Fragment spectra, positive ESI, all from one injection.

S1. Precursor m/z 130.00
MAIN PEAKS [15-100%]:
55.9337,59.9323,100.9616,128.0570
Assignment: Reads as inorganic or metal-containing ion. This scan alone may not settle the call. Estimated probability 0.78. Eluted at 665 s.

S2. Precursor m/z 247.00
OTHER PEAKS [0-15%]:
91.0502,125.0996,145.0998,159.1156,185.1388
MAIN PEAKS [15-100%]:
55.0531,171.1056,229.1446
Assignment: Reads as inorganic or metal-containing ion. This scan alone may not settle the call. Estimated probability 0.78. Eluted at 663 s.

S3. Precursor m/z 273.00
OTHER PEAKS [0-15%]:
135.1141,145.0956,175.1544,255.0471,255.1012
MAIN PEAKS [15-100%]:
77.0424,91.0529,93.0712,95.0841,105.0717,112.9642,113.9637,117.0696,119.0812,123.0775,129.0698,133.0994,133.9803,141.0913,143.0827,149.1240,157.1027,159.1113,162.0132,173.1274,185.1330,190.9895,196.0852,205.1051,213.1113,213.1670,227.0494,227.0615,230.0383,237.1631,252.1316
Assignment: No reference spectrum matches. No confident formula. Eluted at 663 s.

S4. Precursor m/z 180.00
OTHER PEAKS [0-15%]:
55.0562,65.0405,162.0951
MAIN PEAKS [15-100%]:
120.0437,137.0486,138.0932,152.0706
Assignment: Reads as inorganic or metal-containing ion. This scan alone may not settle the call. Estimated probability 0.78. Eluted at 665 s.

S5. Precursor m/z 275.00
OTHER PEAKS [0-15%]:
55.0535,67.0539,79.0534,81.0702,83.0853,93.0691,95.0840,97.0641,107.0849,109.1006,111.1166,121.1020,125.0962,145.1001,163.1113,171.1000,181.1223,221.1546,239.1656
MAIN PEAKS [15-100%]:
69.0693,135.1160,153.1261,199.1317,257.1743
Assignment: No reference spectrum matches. No confident formula. Eluted at 663 s.

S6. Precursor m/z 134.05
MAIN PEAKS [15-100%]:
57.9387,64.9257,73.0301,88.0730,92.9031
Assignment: Reads as inorganic or metal-containing ion. This scan alone may not settle the call. Estimated probability 0.78. Eluted at 664 s.

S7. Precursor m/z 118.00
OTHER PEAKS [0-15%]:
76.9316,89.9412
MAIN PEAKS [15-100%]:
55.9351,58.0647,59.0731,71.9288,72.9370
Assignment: Reads as inorganic or metal-containing ion. Estimated probability 0.80. Eluted at 665 s.

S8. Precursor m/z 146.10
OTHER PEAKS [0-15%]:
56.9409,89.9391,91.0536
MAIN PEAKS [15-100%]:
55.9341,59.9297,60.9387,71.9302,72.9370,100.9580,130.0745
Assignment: Reads as inorganic or metal-containing ion. Estimated probability 0.80. Eluted at 664 s.

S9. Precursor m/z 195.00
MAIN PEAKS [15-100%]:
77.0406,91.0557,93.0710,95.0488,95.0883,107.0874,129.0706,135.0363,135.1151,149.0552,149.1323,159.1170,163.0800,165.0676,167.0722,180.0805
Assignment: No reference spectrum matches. No confident formula. Eluted at 665 s.

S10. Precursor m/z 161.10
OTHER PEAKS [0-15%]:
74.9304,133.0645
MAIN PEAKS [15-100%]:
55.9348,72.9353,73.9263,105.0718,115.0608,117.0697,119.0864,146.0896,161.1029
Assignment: Reads as inorganic or metal-containing ion. This scan alone may not settle the call. Estimated probability 0.78. Eluted at 664 s.

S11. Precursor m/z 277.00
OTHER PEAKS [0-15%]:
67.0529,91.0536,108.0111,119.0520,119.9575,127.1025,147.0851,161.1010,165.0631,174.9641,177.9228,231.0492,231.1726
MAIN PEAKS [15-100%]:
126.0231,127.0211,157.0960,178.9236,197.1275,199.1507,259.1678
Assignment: Reads as inorganic or metal-containing ion. This scan alone may not settle the call. Estimated probability 0.78. Eluted at 665 s.

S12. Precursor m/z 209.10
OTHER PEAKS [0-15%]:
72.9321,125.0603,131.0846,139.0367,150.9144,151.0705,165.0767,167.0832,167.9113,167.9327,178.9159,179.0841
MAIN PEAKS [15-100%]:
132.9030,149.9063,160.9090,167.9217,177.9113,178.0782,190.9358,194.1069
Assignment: Reads as inorganic or metal-containing ion. Estimated probability 0.80. Eluted at 665 s.

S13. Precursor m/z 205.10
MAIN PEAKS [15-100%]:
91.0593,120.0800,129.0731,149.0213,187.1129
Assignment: Reads as inorganic or metal-containing ion. This scan alone may not settle the call. Estimated probability 0.78. Eluted at 665 s.

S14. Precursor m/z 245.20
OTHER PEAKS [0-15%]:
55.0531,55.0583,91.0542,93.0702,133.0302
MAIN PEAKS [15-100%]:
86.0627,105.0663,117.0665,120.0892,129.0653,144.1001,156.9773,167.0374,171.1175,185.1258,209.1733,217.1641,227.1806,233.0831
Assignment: Reads as inorganic or metal-containing ion. This scan alone may not settle the call. Estimated probability 0.78. Eluted at 663 s.

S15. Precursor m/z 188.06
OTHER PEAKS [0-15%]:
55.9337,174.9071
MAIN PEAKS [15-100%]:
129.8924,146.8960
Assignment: Reads as inorganic or metal-containing ion. Estimated probability 0.80. Eluted at 663 s.

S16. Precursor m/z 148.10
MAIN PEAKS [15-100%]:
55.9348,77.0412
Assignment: Reads as inorganic or metal-containing ion. This scan alone may not settle the call. Estimated probability 0.78. Eluted at 664 s.

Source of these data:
Species: Mus musculus
Mass spectrometer: ABI Sciex 5600 TripleTOF
Sample: treatment: none (chow diet); material: serum; genotype: Ahr knockout (Ahr-/-)
Title: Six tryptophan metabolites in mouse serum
